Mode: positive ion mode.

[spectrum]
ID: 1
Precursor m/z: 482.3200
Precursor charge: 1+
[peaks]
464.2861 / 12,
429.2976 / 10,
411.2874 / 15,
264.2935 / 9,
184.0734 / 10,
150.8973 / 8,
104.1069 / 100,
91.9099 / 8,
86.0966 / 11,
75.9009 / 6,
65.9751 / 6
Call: Fragments with one fitting formula: 104.1069 C5H14NO+, 86.0966 C5H12N+. Often a marker: 104.1069 (choline); isomers are possible. Retention time: 4.6 min.

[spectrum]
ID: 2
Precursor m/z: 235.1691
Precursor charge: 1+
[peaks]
235.1694 / 46 "precursor",
218.1615 / 3,
217.1587 / 100 "C15H21O+ (loss of H2O)",
199.1470 / 3,
195.7905 / 3,
171.1164 / 4,
161.1323 / 4 "C12H17+ (loss of C3H6O2)",
147.1167 / 4 "C11H15+ (loss of C4H8O2)",
133.1007 / 5 "C10H13+",
121.1009 / 7 "C9H13+",
119.0856 / 7 "C9H11+",
109.1008 / 4,
107.0854 / 3,
95.0854 / 6 "C7H11+",
93.0702 / 12 "C7H9+",
81.0701 / 6 "C6H9+",
79.0547 / 6 "C6H7+",
67.0548 / 4
Call: [M+H]+ of C15H22O2; a weak lead is Valerenic acid, CC(=CC1CCC(C)C2CCC(C)=C12)C(=O)O or something close to it. Retention time: 4.7 min.
Chance of each structure for C15H22O2 [M+H]+: 0.42 Valerenic acid, CC(=CC1CCC(C)C2CCC(C)=C12)C(=O)O; 0.58 none of these

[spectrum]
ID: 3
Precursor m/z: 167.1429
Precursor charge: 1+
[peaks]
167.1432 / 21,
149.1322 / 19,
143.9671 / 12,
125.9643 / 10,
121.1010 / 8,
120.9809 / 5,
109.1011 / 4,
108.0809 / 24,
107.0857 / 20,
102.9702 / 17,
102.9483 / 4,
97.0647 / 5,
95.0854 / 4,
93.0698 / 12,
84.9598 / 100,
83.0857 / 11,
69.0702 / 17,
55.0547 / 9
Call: The ion is C11H19O+. Much of the strong signal is not assigned to this ion. Retention time: 5.2 min.

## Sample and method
Species: Mus musculus
Instrument: Q Exactive
Study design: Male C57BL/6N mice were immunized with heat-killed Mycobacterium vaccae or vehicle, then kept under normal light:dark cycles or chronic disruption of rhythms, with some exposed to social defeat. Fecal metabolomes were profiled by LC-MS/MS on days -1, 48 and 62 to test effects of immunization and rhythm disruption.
Social defeat: SHC
Method: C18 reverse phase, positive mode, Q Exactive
Time: day 48
Latitude and longitude as deposited: 40.10 N, 107.25 W
Material: feces
Setting: normal light:dark cycle
Strain: C57BL/6N
Treatment: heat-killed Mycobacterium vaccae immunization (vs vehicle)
Title: ONR Primary - Stool
Keywords: GNPS, stool, sleep, metabolomics
